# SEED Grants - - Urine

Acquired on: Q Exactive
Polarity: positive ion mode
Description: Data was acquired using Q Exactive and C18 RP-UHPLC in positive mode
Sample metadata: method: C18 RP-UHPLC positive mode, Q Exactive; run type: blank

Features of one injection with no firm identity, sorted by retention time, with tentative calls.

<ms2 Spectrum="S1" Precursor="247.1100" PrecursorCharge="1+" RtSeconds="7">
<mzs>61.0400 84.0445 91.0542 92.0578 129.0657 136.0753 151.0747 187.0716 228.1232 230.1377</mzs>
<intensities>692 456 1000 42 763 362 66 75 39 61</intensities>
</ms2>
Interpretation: Candidate ion formulas, none certain: C10H19N2O3S+, score 0.63. The first would be C10H18N2O3S as [M+H]+. Assuming C10H19N2O3S+: fragment formulas: 151.0747 C9H11O2+, 136.0753 C8H10NO+, 129.0657 C5H9N2O2+, 91.0542 C7H7+, 84.0445 C4H6NO+. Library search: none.

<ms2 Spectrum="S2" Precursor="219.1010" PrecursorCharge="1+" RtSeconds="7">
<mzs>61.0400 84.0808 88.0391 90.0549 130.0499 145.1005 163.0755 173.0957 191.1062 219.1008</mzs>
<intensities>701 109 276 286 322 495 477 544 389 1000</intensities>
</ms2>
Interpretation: Losses from the precursor: CO to 191.1062, CH2O2 to 173.0957, C2H2O3 to 145.1005. By mass alone: 145.1005 C11H13+, 84.0808 C5H10N+. Often a marker: 84.0808 (lysine or pipecolate immonium); isomers are possible. No confident formula. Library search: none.

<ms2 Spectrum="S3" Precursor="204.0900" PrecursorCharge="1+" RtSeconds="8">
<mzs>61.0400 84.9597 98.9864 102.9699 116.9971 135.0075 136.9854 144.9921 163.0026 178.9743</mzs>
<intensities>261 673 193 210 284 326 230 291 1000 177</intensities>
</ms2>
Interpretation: No confident formula. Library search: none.

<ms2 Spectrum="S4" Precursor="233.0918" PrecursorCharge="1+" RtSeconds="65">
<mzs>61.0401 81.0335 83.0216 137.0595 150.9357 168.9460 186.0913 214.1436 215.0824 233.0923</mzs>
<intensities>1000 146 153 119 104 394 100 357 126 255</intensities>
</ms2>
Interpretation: Tentative composition C12H13N2O3+. The call may need more than this one scan. Estimated probability 0.77.
Fragment ions: 233.0923 C12H13N2O3+ precursor; 215.0824 C12H11N2O2+ loss of H2O; 137.0595 C8H9O2+ loss of C4H4N2O; 81.0335 C5H5O+

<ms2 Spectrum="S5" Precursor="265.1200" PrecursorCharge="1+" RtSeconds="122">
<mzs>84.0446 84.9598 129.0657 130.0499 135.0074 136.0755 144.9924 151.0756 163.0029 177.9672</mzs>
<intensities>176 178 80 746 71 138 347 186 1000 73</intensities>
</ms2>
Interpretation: By mass alone: 151.0756 C9H11O2+, 136.0755 C8H10NO+, 130.0499 C5H8NO3+, 129.0657 C5H9N2O2+, 84.0446 C4H6NO+. Often a marker: 84.0446 (glutamate or glutamine fragment); isomers are possible. No confident formula. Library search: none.

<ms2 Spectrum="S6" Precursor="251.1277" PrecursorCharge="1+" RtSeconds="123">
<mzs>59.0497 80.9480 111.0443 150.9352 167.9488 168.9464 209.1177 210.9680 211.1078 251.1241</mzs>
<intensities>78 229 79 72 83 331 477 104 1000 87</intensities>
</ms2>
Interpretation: Tentative composition C14H19O4+. The call may need more than this one scan. Much of the strong signal is not assigned to this ion.

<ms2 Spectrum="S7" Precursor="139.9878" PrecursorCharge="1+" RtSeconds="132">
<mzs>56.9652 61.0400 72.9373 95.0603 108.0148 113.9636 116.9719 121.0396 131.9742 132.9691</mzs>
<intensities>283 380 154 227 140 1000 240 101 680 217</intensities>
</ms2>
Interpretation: Reads as inorganic or metal-containing ion. A better scan would help confirm this. Estimated probability 0.78.

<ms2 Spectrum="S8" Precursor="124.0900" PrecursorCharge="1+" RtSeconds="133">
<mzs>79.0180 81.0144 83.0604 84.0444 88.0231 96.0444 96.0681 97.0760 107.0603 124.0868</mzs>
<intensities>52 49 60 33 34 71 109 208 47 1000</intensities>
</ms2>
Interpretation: No confident formula. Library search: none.

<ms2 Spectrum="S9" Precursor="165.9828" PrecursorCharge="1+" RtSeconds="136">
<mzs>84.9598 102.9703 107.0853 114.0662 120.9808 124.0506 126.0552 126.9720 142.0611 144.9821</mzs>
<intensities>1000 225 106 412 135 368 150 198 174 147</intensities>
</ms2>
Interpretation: No confident formula. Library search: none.

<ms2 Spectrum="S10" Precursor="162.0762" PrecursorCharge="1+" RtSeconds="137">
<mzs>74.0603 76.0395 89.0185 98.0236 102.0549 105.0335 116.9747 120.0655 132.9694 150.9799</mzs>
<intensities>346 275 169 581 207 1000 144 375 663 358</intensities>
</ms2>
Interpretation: Ion C6H12NO4+, likely [M+H]+ of C6H11NO4; structure open.

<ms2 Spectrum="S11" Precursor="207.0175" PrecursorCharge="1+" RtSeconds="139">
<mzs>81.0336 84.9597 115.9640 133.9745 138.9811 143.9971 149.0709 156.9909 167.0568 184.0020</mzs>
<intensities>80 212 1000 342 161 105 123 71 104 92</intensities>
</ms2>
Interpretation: Reads as inorganic or metal-containing ion. Estimated probability 0.80.

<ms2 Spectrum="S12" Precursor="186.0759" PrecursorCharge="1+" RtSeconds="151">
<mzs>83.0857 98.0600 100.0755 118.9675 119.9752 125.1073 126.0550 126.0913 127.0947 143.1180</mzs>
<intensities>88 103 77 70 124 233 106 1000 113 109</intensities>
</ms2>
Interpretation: Ion C8H12NO4+, likely [M+H]+ of C8H11NO4; structure open. Estimated probability 0.71.
Fragment ions: 126.0550 C6H8NO2+ loss of C2H4O2; 100.0755 C5H10NO+ loss of C3H2O3; 98.0600 C5H8NO+ loss of C3H4O3; 83.0857 C6H11+

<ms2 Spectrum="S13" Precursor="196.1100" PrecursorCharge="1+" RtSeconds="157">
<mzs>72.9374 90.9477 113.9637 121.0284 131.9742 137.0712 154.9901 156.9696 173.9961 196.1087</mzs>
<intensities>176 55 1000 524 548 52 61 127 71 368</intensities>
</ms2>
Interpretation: By mass alone: 137.0712 C7H9N2O+. No confident formula. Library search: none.

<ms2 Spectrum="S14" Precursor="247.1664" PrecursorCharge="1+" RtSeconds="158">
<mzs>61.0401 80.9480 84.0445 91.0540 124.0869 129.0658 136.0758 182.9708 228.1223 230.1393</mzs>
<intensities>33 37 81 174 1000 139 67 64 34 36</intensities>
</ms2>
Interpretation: Possibly a dimer of the ion at 124.0869. By mass alone: 129.0658 C5H9N2O2+, 124.0869 C6H10N3+, 84.0445 C4H6NO+. Candidate ion formulas, none certain: C12H19N6+, score 0.10. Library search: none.

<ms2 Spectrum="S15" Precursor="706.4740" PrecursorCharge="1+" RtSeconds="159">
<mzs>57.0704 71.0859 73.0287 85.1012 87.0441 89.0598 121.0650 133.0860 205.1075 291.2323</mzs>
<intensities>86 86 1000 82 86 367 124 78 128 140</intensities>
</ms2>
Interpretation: Ion C36H68NO12+, likely [M+NH4]+ of C36H64O12; structure open. Estimated probability 0.90.
Chance of each structure for C36H64O12 [M+NH4]+: CCCCCCCCCc1ccc(OCCOCCOCCOCCOCCOCCOCCOCCOCCOCCOC=O)cc1 (in silico) (0.15); CCCCCCCCCc1ccc(OCCOCCOCCOCCOCCOCCOCCOCCOCCOCC(=O)OC)cc1 (0.08); CCCCCCCCCc1ccc(OCCOCCOCCOCCOCCOCCOCCOCCOCCOCCC(=O)O)cc1 (0.07); something else (0.70)
Fragment ions: 291.2323 C19H31O2+; 205.1075 C9H17O5+; 133.0860 C6H13O3+; 121.0650 C8H9O+; 89.0598 C4H9O2+; 87.0441 C4H7O2+; 85.1012 C6H13+; 73.0287 C3H5O2+; 71.0859 C5H11+; 57.0704 C4H9+

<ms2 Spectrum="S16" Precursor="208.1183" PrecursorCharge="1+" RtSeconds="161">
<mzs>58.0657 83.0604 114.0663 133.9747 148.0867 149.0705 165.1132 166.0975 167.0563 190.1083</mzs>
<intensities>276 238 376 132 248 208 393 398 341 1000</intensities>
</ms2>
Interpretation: Tentative composition C9H14N5O+. The call may need more than this one scan. Estimated probability 0.66.
Fragment ions: 190.1083 C9H12N5+ loss of H2O; 166.0975 C8H12N3O+ loss of CH2N2; 165.1132 C8H13N4+ loss of HNCO; 149.0705 C8H9N2O+ loss of CH5N3; 148.0867 C8H10N3+ loss of CH4N2O; 114.0663 C4H8N3O+ loss of C5H6N2; 83.0604 C4H7N2+; 58.0657 C3H8N+

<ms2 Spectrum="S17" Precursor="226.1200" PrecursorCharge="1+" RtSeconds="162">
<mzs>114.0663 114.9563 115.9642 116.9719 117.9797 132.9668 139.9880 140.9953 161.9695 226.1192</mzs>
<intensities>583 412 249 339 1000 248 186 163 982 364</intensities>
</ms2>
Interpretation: By mass alone: 114.0663 C4H8N3O+. No confident formula. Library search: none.

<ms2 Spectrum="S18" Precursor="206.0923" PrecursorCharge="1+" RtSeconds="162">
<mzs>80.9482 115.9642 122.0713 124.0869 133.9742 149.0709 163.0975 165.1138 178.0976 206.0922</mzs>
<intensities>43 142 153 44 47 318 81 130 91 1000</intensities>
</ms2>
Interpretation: Tentative composition C10H12N3O2+. Estimated probability 0.56.
Fragment ions: 206.0922 C10H12N3O2+ precursor; 178.0976 C9H12N3O+ loss of CO; 149.0709 C8H9N2O+ loss of C2H3NO; 124.0869 C6H10N3+ loss of C4H2O2; 122.0713 C6H8N3+ loss of C4H4O2

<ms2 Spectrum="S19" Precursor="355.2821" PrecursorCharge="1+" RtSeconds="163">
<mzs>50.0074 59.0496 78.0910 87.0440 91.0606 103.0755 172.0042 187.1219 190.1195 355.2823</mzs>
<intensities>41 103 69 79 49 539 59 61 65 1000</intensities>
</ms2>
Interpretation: By mass alone: 103.0755 C5H11O2+, 87.0440 C4H7O2+, 59.0496 C3H7O+. No confident formula. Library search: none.

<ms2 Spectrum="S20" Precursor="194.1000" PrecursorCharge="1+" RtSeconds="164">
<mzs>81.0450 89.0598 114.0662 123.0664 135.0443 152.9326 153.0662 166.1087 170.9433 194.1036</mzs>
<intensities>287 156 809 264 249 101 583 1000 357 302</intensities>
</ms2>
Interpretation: By mass alone: 114.0662 C4H8N3O+, 81.0450 C4H5N2+. No confident formula. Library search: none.

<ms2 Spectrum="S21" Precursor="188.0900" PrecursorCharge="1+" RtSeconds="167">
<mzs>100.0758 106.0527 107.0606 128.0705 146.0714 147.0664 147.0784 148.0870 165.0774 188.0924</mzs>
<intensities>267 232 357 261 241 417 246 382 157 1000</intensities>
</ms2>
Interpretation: By mass alone: 128.0705 C6H10NO2+, 107.0606 C6H7N2+, 100.0758 C5H10NO+. No confident formula. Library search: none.

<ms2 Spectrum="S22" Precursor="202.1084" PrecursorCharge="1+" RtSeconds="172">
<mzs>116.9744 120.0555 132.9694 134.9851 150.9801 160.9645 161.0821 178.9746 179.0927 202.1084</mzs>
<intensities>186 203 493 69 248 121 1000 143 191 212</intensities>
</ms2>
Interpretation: Ion formula C10H12N5+; adduct and structure open.

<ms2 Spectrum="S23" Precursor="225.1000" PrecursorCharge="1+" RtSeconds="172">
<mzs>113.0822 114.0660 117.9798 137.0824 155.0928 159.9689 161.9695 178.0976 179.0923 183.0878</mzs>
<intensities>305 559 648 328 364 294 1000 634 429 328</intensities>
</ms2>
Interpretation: By mass alone: 155.0928 C6H11N4O+, 113.0822 C4H9N4+. No confident formula. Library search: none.

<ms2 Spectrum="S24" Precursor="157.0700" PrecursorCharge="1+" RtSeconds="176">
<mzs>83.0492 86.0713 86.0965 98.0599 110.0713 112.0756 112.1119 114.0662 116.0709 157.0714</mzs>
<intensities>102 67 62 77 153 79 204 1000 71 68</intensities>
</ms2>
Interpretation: Ion C5H9N4O2+, likely [M+H]+ of C5H8N4O2; structure open. Estimated probability 0.85.
Fragment ions: 157.0714 C5H9N4O2+ precursor; 114.0662 C4H8N3O+ loss of HNCO; 86.0713 C3H8N3+ loss of C2HNO2

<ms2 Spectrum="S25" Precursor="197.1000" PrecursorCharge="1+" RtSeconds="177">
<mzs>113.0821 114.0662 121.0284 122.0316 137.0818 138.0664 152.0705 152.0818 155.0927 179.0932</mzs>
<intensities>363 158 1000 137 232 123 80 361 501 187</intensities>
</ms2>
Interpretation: By mass alone: 155.0927 C6H11N4O+, 114.0662 C4H8N3O+, 113.0821 C4H9N4+. No confident formula. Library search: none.

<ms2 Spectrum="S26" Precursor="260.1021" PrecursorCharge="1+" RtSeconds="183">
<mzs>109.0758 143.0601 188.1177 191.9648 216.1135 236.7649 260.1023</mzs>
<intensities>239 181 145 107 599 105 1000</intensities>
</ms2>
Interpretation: Losses from the precursor: CO2 to 216.1135. Candidate ion formulas, none certain: C13H14N3O3+, score 0.61. The first would be C13H13N3O3 as [M+H]+. Assuming C13H14N3O3+: fragments: 216.1135 C12H14N3O+, 188.1177 C11H14N3+, 143.0601 C9H7N2+, 109.0758 C6H9N2+. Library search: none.

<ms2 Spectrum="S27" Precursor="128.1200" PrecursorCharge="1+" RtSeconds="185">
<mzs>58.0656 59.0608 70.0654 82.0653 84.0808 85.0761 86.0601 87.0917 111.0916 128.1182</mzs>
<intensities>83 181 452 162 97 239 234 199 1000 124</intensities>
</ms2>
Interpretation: By mass alone: 111.0916 C6H11N2+, 87.0917 C4H11N2+, 85.0761 C4H9N2+, 84.0808 C5H10N+, 82.0653 C5H8N+, 70.0654 C4H8N+, 59.0608 C2H7N2+, 58.0656 C3H8N+. Often a marker: 70.0654 (proline immonium); isomers are possible. No confident formula. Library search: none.

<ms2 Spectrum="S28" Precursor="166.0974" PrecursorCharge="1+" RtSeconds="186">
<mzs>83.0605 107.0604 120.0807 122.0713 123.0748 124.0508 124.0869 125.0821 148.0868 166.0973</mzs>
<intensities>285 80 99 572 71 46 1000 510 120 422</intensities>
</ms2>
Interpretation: Ion C8H12N3O+, likely [M+H]+ of C8H11N3O; structure open. Estimated probability 0.88.
Chance of each structure for C8H11N3O [M+H]+: N-[(2-methylpyrimidin-4-yl)methyl]acetamide, CC(=O)NCc1ccnc(C)n1 (0.05); CC(=O)Cc1cnc(C)nc1N (in silico) (0.05); Cc1ncc(CCC=O)c(N)n1 (in silico) (0.03); something else (0.87)
Fragment ions: 166.0973 C8H12N3O+ precursor; 148.0868 C8H10N3+ loss of H2O; 124.0869 C6H10N3+ loss of C2H2O; 124.0508 C5H6N3O+ loss of C3H6; 122.0713 C6H8N3+ loss of C2H4O; 107.0604 C6H7N2+ loss of C2H5NO; 83.0605 C4H7N2+ loss of C4H5NO

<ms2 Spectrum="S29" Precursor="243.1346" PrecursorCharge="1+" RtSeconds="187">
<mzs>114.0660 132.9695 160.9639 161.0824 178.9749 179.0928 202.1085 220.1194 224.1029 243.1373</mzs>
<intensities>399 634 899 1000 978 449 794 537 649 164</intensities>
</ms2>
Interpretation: Ion formula C12H15N6+; adduct and structure open. This ion alone may not settle the call. Much of the strong signal is not assigned to this ion.

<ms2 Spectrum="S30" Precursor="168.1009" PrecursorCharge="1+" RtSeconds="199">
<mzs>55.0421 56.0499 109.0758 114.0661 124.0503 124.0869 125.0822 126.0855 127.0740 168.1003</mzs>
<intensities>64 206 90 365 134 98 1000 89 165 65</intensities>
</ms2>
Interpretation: By mass alone: 125.0822 C5H9N4+, 124.0869 C6H10N3+, 124.0503 C5H6N3O+, 114.0661 C4H8N3O+, 109.0758 C6H9N2+, 56.0499 C3H6N+. No confident formula. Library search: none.
